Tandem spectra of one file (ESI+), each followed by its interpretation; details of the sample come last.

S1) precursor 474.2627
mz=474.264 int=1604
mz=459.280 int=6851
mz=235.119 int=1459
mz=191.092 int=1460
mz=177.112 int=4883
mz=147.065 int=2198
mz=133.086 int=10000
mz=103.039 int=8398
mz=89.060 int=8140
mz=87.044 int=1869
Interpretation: Fragments with one fitting formula: 103.039 C4H7O3+, 89.060 C4H9O2+, 87.044 C4H7O2+. Ranked ion formulas (unconfirmed): C23H41NO7P+ (79% of fragment height); C22H40N3O6S+ (79% of fragment height). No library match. tR 2.8 min.

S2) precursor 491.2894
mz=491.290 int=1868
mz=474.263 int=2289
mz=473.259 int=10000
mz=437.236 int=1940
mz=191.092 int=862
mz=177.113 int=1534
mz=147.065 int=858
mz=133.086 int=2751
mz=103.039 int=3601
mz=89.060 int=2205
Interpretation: Best ion formula, uncertain: C28H44O5P+. The call may need more than this one scan. tR 2.7 min.

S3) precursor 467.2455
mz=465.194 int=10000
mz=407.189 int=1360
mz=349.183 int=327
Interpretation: Best ion formula, uncertain: C19H40NaO11+. Another ion of the same compound would help confirm this. Some main peaks are unassigned, so the spectrum may be mixed. tR 2.7 min.

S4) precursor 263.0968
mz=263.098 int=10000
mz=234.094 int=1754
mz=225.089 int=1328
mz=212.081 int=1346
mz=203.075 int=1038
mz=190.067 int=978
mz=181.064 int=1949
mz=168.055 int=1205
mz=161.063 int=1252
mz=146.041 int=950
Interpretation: Precursor loses C2H4O2 to 203.075. Formula: undetermined. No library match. tR 2.8 min.

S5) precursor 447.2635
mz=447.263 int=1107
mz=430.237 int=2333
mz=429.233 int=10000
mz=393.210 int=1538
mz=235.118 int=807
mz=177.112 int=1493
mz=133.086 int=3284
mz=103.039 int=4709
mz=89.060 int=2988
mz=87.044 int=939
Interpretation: Fragments with one fitting formula: 103.039 C4H7O3+, 89.060 C4H9O2+, 87.044 C4H7O2+. Formula: undetermined. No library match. tR 2.6 min.

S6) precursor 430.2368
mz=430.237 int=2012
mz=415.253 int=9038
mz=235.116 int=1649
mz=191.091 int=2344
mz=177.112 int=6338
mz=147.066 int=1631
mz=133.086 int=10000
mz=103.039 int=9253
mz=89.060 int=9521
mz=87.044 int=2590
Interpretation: Fragments with one fitting formula: 103.039 C4H7O3+, 89.060 C4H9O2+, 87.044 C4H7O2+. Formula: undetermined. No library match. tR 2.7 min.

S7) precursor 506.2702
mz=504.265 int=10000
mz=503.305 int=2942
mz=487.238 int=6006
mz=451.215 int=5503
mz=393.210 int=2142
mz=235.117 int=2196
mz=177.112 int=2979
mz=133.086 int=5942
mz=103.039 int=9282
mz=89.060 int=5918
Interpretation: Fragments with one fitting formula: 103.039 C4H7O3+, 89.060 C4H9O2+. Formula: undetermined. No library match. tR 2.8 min.

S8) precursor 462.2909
mz=460.240 int=5015
mz=443.213 int=6279
mz=407.188 int=5747
mz=397.206 int=2737
mz=235.118 int=1953 "C10H19O6+"
mz=191.093 int=2162 "C11H13NO2+•"
mz=147.065 int=1766 "C6H11O4+"
mz=133.086 int=1892
mz=103.039 int=10000 "C4H7O3+"
mz=89.060 int=2217 "C4H9O2+"
Interpretation: Best ion formula, uncertain: C19H44NO11+. tR 2.7 min.

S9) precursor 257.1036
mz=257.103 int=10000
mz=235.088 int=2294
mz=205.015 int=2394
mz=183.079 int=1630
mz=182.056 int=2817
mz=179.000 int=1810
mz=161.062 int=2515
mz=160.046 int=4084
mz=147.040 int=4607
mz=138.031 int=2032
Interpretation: Formula: undetermined. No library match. tR 2.7 min.

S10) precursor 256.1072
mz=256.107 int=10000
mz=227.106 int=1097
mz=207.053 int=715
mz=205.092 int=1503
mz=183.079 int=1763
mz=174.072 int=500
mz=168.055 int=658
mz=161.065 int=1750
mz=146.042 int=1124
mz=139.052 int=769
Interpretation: Formula: undetermined. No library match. tR 2.7 min.

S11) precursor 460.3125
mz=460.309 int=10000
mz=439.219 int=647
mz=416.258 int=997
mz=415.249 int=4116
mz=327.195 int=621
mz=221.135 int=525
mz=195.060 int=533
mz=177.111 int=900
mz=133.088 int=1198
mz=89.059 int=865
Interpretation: Best ion formula, uncertain: C20H46NO10+. This scan alone may not settle the call. tR 2.6 min.

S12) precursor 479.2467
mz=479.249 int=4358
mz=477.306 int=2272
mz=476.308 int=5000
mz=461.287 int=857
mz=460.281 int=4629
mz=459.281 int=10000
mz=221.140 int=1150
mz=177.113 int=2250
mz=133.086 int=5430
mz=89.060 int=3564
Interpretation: Fragments with one fitting formula: 89.060 C4H9O2+. Formula: undetermined. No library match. tR 2.7 min.

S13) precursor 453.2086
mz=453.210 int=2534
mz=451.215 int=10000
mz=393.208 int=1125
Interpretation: Composition C18H38KO10+; not identified further. Another ion of the same compound would help confirm this. Some main peaks are unassigned, so the spectrum may be mixed. tR 2.6 min.

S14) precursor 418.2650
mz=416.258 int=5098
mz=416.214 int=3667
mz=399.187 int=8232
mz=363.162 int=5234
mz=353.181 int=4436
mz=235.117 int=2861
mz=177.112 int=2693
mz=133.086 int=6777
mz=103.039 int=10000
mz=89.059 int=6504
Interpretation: Fragments with one fitting formula: 103.039 C4H7O3+, 89.059 C4H9O2+. Formula: undetermined. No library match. tR 2.6 min.

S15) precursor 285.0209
mz=285.021 int=4595 "C10H10ClN4O2S+ precursor"
mz=157.013 int=720
mz=156.011 int=10000 "C6H6NO2S+ from *S(=O)(=O)c1ccc(N)cc1"
mz=130.017 int=555 "C4H5ClN3+ from *Nc1ccc(Cl)nn1"
mz=120.055 int=347
mz=110.059 int=565 "C6H8NO+"
mz=108.045 int=2257 "C6H6NO+"
mz=92.049 int=1366 "C6H6N+ from *c1ccc(N)cc1"
Interpretation: [M+H]+ of C10H9ClN4O2S, probably Sulfachloropyridazine, Nc1ccc(S(=O)(=O)Nc2ccc(Cl)nn2)cc1. tR 2.8 min.
Chance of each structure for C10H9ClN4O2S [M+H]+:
- Sulfachloropyridazine, Nc1ccc(S(=O)(=O)Nc2ccc(Cl)nn2)cc1, p=0.90
- Sulfaclozine, Nc1ccc(S(=O)(=O)Nc2cncc(Cl)n2)cc1, p=0.04
- not listed, p=0.06

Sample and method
Sample origin: Homo sapiens
Instrument: maXis
Preparation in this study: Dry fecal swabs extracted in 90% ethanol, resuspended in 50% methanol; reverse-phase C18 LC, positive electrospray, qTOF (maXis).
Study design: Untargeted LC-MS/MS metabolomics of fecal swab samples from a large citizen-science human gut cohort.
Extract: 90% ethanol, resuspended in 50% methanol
Clinical group: unhealthy (not otherwise specified)
Material: feces
Title: AmericanGut3K dataset
MassIVE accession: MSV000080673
